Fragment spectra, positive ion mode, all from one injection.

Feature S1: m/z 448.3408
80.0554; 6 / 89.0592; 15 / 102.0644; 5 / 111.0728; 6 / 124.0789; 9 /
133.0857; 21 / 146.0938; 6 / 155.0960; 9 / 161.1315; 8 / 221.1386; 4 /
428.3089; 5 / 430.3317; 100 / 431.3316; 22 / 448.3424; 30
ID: The ion is C27H46NO4+. A better scan would help confirm this. RT = 223 s.
Peak assignments: 448.3424 precursor; 430.3317 C27H44NO3+ loss of H2O; 161.1315 C12H17+

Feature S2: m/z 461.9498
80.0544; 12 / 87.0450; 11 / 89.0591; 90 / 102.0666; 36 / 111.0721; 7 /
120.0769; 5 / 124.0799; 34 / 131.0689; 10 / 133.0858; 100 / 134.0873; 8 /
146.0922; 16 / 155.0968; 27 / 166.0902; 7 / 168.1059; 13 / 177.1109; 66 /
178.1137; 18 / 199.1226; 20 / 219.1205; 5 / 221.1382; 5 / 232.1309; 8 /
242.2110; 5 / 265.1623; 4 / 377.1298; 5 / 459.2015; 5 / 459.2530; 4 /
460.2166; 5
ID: Small ions: 133.0858 C6H13O3+, 89.0591 C4H9O2+. Often a marker: 133.0858 (polyethylene glycol unit), 89.0591 (polyethylene glycol unit); isomers are possible. Formula: undetermined. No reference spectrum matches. RT = 224 s

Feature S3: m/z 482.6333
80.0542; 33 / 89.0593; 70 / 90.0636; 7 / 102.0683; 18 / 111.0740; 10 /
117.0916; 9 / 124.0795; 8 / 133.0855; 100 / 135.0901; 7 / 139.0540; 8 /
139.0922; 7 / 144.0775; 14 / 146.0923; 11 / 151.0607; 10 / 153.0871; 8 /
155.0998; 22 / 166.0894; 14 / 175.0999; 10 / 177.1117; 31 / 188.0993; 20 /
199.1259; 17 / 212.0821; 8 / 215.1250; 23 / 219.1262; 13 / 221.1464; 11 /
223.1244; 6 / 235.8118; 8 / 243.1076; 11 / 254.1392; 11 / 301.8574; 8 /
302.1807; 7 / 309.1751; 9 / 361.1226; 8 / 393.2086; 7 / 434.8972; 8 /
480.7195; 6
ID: Small ions: 133.0855 C6H13O3+, 89.0593 C4H9O2+. Often a marker: 133.0855 (polyethylene glycol unit), 89.0593 (polyethylene glycol unit); isomers are possible. Formula: undetermined. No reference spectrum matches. RT = 226 s

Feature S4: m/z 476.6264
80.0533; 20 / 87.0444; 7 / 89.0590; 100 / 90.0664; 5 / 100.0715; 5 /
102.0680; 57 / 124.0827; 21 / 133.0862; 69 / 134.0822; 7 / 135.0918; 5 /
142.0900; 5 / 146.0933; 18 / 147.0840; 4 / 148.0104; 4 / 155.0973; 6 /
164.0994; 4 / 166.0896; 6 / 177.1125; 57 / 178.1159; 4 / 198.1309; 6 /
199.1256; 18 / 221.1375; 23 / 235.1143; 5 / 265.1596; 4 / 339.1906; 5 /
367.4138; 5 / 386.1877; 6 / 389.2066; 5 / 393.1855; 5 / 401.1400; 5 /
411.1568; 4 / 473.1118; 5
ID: Small ions: 133.0862 C6H13O3+, 89.0590 C4H9O2+, 87.0444 C4H7O2+. Often a marker: 133.0862 (polyethylene glycol unit), 89.0590 (polyethylene glycol unit); isomers are possible. Formula: undetermined. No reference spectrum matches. RT = 226 s

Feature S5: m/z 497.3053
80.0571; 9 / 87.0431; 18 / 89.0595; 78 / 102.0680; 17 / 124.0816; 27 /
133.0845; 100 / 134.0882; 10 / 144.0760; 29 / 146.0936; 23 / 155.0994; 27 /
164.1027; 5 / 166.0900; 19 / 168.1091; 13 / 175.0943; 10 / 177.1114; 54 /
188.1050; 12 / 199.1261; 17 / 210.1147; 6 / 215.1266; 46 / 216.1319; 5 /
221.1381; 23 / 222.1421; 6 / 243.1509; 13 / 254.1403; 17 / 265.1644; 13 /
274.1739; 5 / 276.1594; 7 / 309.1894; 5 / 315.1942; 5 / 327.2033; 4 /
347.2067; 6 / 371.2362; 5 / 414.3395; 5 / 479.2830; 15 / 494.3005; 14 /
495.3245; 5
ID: Small ions: 144.0760 C5H10N3O2+, 89.0595 C4H9O2+, 87.0431 C4H7O2+. Often a marker: 89.0595 (polyethylene glycol unit); isomers are possible. Formula: undetermined. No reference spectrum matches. RT = 227 s

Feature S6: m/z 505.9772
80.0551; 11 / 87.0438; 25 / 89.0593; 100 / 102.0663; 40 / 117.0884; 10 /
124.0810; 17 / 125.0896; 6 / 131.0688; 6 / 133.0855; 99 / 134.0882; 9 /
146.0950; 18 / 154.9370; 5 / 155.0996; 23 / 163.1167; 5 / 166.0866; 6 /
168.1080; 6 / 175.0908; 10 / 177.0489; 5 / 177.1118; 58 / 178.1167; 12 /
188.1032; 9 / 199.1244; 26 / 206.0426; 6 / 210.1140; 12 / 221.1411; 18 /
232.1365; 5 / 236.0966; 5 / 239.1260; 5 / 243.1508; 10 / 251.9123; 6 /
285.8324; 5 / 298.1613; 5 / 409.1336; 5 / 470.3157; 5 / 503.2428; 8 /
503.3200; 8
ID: Small ions: 133.0855 C6H13O3+, 89.0593 C4H9O2+, 87.0438 C4H7O2+. Often a marker: 133.0855 (polyethylene glycol unit), 89.0593 (polyethylene glycol unit); isomers are possible. Formula: undetermined. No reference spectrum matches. RT = 229 s

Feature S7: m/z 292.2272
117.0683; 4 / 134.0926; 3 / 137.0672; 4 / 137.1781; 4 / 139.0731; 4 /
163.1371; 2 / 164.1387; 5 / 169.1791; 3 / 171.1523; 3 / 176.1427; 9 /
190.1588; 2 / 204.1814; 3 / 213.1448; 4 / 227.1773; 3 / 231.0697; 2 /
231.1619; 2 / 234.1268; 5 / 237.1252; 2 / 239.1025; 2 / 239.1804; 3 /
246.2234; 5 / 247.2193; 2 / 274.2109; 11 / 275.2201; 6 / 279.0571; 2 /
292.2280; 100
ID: Likely formula C18H29NO2 ([M+H]+, ion C18H30NO2+). RT = 231 s

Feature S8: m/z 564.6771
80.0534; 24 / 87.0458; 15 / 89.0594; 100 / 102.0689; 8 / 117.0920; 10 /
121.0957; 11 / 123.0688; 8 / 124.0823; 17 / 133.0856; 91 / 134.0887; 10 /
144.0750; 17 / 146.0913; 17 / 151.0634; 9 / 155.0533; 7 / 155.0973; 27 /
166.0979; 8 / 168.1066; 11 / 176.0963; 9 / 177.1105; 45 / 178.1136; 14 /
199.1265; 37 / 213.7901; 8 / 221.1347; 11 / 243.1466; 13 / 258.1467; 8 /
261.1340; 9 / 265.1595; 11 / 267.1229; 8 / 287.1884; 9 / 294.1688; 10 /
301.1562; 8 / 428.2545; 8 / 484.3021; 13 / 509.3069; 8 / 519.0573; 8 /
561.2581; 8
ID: Small ions: 146.0913 C5H12N3O2+, 133.0856 C6H13O3+, 89.0594 C4H9O2+. Often a marker: 133.0856 (polyethylene glycol unit), 89.0594 (polyethylene glycol unit); isomers are possible. Formula: undetermined. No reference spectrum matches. RT = 234 s

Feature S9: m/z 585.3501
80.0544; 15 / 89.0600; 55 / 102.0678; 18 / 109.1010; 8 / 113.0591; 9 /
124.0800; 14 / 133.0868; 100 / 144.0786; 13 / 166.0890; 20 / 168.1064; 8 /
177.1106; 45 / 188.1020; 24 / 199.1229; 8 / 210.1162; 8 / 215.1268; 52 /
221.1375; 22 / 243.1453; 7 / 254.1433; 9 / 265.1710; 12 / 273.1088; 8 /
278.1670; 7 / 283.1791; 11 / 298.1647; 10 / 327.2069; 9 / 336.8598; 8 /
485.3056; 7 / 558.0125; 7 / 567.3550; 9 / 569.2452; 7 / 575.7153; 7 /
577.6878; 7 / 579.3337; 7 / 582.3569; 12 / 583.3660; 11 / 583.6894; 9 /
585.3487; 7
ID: Tentative composition C27H53O13+. A better scan would help confirm this. RT = 234 s

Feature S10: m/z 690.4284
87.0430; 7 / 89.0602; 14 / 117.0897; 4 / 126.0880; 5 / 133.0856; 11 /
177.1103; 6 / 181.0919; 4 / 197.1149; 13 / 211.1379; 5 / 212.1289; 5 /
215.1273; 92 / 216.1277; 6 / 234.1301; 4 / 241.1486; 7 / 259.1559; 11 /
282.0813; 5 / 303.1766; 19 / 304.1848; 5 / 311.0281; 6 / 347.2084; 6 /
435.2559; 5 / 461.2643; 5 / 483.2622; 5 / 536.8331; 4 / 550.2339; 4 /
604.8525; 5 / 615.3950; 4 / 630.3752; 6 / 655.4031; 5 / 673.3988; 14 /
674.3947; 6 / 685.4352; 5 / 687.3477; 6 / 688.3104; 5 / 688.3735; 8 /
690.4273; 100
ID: Tentative composition C31H64NO15+. Another ion of the same compound would help confirm this. RT = 238 s.
Peak assignments: 690.4273 precursor; 674.3947 C30H60NO15+ loss of CH4; 673.3988 C31H61O15+ loss of NH3; 615.3950 C29H59O13+ loss of C2H5NO2; 282.0813 C9H16NO9+; 259.1559 C16H21NO2+•; 215.1273 C11H19O4+; 133.0856 C6H13O3+; 117.0897 C6H13O2+; 89.0602 C4H9O2+; 87.0430 C4H7O2+

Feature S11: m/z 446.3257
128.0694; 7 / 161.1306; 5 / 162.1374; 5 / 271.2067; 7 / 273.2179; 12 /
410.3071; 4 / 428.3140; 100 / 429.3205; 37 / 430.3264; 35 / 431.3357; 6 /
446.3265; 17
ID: The ion is C27H44NO4+. A better scan would help confirm this. RT = 238 s.
Peak assignments: 446.3265 precursor; 429.3205 C27H43NO3+•; 428.3140 C27H42NO3+ loss of H2O; 128.0694 C6H10NO2+

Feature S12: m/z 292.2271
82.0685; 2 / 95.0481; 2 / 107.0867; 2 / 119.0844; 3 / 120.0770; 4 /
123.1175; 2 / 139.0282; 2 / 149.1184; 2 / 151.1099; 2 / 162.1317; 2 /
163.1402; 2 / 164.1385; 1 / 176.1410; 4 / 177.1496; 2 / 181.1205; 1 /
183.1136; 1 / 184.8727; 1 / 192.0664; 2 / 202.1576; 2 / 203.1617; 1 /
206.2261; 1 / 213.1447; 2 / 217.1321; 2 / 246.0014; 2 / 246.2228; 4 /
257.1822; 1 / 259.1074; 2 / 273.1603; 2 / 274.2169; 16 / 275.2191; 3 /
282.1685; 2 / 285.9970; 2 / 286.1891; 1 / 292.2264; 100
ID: The ion is C18H30NO2+. RT = 238 s

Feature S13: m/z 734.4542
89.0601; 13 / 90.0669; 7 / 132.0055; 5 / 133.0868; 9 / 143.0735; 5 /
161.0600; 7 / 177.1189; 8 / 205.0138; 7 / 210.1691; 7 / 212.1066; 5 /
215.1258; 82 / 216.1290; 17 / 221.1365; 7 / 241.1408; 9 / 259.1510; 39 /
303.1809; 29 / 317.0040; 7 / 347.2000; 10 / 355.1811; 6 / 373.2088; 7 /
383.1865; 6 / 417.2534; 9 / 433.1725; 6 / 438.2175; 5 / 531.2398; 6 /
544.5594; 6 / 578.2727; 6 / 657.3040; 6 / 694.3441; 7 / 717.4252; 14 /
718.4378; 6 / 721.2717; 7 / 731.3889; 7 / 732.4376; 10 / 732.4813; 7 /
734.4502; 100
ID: The ion is C33H68NO16+. A better scan would help confirm this. RT = 239 s

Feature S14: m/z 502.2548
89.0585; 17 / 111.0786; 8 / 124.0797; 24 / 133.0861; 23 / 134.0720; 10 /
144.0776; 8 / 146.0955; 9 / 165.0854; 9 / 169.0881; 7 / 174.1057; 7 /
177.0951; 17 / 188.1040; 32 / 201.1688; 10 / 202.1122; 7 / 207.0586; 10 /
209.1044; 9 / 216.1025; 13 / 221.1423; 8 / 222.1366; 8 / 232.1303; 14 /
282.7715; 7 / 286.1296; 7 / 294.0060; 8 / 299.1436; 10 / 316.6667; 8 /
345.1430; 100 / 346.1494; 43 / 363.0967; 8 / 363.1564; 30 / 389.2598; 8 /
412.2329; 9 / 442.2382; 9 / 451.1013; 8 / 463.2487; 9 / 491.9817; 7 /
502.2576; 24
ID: Small ions: 146.0955 C10H12N+, 133.0861 C6H13O3+. Often a marker: 133.0861 (polyethylene glycol unit); isomers are possible. Formula: undetermined. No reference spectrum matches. RT = 239 s

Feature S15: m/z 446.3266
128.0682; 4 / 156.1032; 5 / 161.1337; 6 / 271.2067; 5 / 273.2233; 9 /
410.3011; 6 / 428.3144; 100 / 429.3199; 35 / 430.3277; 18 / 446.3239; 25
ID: The ion is C27H44NO4+. A better scan would help confirm this. RT = 240 s.
Peak assignments: 446.3239 precursor; 428.3144 C27H42NO3+ loss of H2O

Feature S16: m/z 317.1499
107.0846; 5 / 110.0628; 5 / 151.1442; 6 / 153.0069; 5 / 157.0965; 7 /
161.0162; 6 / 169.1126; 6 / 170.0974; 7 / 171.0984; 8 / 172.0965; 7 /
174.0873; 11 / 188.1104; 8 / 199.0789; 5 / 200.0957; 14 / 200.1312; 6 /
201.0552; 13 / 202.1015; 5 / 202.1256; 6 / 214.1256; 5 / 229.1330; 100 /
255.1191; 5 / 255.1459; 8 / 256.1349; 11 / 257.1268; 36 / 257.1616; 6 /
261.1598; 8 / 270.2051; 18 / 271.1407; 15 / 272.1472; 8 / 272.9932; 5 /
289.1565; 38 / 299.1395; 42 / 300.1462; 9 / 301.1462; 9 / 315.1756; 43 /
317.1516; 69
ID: Precursor loses H2O to 299.1395. Small ions: 172.0965 C8H14NO3+, 107.0846 C8H11+. Formula: undetermined. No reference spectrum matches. RT = 241 s

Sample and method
Source: Homo sapiens
Mass spectrometer: maXis
Study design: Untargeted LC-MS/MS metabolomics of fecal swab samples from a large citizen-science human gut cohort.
Clinical group: unhealthy (not otherwise specified)
Material: feces
Extract: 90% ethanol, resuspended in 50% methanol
Title: AmericanGut3K dataset
Tags: Fecal
